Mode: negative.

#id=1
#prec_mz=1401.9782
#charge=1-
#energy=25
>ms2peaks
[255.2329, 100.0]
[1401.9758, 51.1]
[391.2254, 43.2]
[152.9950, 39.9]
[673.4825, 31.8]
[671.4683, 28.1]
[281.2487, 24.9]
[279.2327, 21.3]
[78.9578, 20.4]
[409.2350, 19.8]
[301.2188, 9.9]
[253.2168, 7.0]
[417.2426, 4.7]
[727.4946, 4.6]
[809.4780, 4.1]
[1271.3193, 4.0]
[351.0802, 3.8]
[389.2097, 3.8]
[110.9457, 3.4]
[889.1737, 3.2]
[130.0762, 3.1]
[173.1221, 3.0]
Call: Ion formula probably C77H141O17P2-. What was isolated is the M+2 isotope of that ion. Estimated probability 0.56. It comes off at 16.1 min.

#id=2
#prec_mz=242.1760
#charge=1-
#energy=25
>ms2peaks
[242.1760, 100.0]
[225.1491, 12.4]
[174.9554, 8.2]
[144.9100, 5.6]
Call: Ion formula C13H24NO3-; adduct and structure open. This scan alone may not settle the call. It comes off at 16.1 min.

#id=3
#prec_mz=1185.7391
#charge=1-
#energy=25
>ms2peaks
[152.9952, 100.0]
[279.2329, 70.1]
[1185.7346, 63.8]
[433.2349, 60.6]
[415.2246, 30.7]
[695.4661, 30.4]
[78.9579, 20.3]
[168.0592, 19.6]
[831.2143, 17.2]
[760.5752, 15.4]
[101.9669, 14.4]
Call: C63H111O16P2-; most likely C63H112O16P2 as [M-H]-. No structure assigned. Likely class: Glycerophospholipids. Estimated probability 0.73. It comes off at 16.2 min.
Peaks: 1185.7346 C63H111O16P2- precursor; 695.4661 C39H68O8P-; 433.2349 C21H38O7P-; 415.2246 C21H36O6P-; 279.2329 C18H31O2-; 152.9952 C3H6O5P-
Possible structures for C63H112O16P2 [M-H]- (probability): CCCCCC=CCC=CCCCCCCCC(=O)OCC(O)COP(=O)(O)OCC(O)COP(=O)(O)OCC(COC(=O)CCCCCCCC=CCC=CCCCCC)OC(=O)CCCCCCCC=CCC=CCCCCC 0.43; 1,2,2'-trilinoleoyl-,1'-monolysocardiolipin, CCCCCC=CCC=CCCCCCCCC(=O)OCC(COP(=O)(O)OCC(O)COP(=O)(O)OCC(CO)OC(=O)CCCCCCCC=CCC=CCCCCC)OC(=O)CCCCCCCC=CCC=CCCCCC 0.15; something else 0.42

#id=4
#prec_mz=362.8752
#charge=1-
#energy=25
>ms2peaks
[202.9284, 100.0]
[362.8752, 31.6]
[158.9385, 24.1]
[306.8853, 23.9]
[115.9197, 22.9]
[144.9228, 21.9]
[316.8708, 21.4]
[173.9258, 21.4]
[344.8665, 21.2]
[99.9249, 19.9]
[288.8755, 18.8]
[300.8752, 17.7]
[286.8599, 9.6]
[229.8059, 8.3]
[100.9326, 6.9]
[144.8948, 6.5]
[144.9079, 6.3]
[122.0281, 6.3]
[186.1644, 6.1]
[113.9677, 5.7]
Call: Likely inorganic or metal-containing ion. Estimated probability 0.80. It comes off at 16.1 min.

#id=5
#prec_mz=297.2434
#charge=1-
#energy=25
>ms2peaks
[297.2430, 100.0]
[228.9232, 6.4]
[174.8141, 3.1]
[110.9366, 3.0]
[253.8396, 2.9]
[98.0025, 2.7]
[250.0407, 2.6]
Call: Ion formula probably C18H33O3-. This scan alone may not settle the call. It comes off at 16.2 min.

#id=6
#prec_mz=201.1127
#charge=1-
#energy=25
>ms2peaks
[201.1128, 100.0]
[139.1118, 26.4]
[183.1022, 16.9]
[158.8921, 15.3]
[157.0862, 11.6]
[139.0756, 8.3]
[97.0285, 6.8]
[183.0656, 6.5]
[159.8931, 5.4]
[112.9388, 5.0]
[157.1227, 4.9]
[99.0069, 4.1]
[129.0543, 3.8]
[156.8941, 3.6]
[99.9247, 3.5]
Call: Mass differences fit H2O to 183.1022. The spectrum may be mixed. It comes off at 16.0 min.

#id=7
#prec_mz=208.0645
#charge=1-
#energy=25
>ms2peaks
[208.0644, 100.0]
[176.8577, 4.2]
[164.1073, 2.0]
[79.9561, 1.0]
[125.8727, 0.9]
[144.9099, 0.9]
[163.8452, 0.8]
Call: Likely inorganic or metal-containing ion. This scan alone may not settle the call. Estimated probability 0.78. It comes off at 16.1 min.

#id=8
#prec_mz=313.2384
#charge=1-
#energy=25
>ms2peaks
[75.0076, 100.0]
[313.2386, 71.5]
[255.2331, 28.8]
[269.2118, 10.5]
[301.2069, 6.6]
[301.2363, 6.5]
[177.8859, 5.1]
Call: C18H33O4-; most likely C18H34O4 as [M-H]-. No structure assigned. It comes off at 16.0 min.

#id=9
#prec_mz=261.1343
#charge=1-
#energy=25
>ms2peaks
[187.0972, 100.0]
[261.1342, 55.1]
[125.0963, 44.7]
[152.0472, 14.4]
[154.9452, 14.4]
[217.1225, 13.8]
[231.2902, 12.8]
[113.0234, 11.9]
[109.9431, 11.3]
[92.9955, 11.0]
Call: Ion formula probably C12H21O6-. Estimated probability 0.85. It comes off at 16.1 min.
Peaks: 261.1342 C12H21O6- precursor; 187.0972 C9H15O4- loss of C3H6O2; 125.0963 C8H13O- loss of C4H8O5; 113.0234 C5H5O3- loss of C7H16O3

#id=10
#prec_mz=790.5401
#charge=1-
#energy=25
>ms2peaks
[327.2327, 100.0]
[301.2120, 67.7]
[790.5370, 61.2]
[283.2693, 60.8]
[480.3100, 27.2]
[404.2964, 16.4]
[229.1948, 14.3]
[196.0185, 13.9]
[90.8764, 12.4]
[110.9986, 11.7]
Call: Ion formula C45H77NO8P-; adduct and structure open. This scan alone may not settle the call. It comes off at 16.1 min.

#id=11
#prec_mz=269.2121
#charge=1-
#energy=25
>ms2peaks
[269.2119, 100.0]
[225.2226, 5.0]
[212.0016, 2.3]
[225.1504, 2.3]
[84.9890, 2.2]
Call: Ion formula probably C16H29O3-. It comes off at 16.1 min.

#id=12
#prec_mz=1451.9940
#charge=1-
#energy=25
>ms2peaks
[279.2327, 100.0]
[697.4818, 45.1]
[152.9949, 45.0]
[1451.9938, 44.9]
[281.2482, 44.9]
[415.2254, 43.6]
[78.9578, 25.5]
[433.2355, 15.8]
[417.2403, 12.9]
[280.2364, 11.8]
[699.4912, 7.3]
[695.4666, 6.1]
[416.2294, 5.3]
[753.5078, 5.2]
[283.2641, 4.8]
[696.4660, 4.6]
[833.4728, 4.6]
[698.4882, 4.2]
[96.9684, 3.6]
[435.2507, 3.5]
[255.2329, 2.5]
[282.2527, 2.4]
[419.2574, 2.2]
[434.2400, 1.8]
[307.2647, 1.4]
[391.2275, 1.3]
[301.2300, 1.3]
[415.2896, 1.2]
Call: Ion formula probably C81H145O17P2-. Estimated probability 0.66. It comes off at 16.0 min.
Peaks: 1451.9938 C81H145O17P2- precursor; 433.2355 C21H38O7P-; 417.2403 C21H38O6P-; 415.2254 C21H36O6P-; 283.2641 C18H35O2-; 281.2482 C18H33O2-; 279.2327 C18H31O2-; 152.9949 C3H6O5P-

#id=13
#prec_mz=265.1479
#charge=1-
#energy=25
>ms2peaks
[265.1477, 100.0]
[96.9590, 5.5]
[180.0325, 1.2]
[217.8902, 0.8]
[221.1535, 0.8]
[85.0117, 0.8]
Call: Ion formula probably C12H25O4S-. Likely class: Organic sulfuric acids and derivatives. Estimated probability 0.52. It comes off at 16.2 min.
Peaks: 265.1477 C12H25O4S- precursor; 96.9590 HO4S- loss of C12H24; 85.0117 C4H5S- loss of C8H20O4
Possible structures for C12H26O4S [M-H]- (probability): Dodecyl sulfate, CCCCCCCCCCCCOS(=O)(=O)O 0.34; something else 0.66

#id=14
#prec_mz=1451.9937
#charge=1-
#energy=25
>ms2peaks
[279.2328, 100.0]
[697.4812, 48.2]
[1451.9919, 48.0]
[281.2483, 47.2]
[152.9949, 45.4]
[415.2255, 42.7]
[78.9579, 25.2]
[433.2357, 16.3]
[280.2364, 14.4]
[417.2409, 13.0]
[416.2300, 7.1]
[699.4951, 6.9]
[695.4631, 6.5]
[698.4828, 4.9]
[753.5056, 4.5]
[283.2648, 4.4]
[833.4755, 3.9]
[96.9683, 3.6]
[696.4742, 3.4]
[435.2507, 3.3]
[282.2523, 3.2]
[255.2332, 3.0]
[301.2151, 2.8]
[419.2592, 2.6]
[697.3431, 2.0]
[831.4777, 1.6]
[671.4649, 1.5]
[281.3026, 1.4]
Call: Ion formula probably C81H145O17P2-. Estimated probability 0.66. It comes off at 16.1 min.
Peaks: 1451.9919 C81H145O17P2- precursor; 433.2357 C21H38O7P-; 417.2409 C21H38O6P-; 415.2255 C21H36O6P-; 283.2648 C18H35O2-; 281.2483 C18H33O2-; 279.2328 C18H31O2-; 152.9949 C3H6O5P-

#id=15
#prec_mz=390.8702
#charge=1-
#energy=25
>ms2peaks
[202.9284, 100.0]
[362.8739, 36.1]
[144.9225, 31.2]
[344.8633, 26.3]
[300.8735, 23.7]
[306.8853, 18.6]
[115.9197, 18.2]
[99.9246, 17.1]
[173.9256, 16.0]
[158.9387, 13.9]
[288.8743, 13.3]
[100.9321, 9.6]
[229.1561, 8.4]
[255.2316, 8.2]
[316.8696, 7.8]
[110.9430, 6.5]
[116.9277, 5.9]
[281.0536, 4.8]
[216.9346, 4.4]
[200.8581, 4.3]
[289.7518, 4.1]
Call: Likely inorganic or metal-containing ion. Estimated probability 0.80. It comes off at 16.1 min.

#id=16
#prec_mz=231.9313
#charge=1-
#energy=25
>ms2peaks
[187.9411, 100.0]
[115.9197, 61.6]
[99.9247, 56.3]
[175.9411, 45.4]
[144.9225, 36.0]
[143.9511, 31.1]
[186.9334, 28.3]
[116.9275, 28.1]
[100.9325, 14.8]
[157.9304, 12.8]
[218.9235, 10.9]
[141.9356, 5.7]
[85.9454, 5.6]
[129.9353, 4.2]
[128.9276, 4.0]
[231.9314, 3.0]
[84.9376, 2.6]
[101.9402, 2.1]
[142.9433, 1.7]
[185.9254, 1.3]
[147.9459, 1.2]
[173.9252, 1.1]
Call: Likely inorganic or metal-containing ion. Estimated probability 0.80. It comes off at 16.1 min.

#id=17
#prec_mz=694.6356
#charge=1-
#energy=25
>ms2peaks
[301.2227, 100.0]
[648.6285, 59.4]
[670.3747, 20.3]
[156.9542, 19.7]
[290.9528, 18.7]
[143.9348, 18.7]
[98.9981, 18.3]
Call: Ion formula probably C43H84NO5-. Some main peaks are unassigned, so the spectrum may be mixed. It comes off at 16.2 min.

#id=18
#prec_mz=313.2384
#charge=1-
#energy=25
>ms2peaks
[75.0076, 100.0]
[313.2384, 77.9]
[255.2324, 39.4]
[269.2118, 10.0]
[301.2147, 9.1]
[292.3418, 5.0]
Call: C18H33O4-; most likely C18H34O4 as [M-H]-. No structure assigned. It comes off at 16.1 min.

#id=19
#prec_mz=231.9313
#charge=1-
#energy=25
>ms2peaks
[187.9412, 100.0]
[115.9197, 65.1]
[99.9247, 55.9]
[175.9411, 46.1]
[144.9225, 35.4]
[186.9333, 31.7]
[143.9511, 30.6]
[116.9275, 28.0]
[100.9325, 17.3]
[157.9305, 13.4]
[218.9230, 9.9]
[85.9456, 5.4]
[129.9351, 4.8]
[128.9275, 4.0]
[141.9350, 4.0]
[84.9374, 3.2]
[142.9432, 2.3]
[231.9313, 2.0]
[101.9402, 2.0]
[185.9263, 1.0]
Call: Likely inorganic or metal-containing ion. Estimated probability 0.80. It comes off at 16.0 min.

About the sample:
Species: Mus musculus
Instrument: Thermo Q Exactive Plus Orbitrap
Preparation in this study: Liver lipids extracted by MTBE/methanol/water, dried under nitrogen; reversed-phase C18 UPLC; Q Exactive Plus, positive and negative ESI, MS1 200-1800, HCD MS2; LipidSearch identification.
Study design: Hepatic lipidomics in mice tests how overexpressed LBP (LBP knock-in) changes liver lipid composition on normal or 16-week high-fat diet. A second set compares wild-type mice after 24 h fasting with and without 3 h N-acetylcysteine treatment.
Genotype: wild type
Material: liver
Method: negative mode, reversed phase C18
Treatment: 24 h fasting, no NAC
Title: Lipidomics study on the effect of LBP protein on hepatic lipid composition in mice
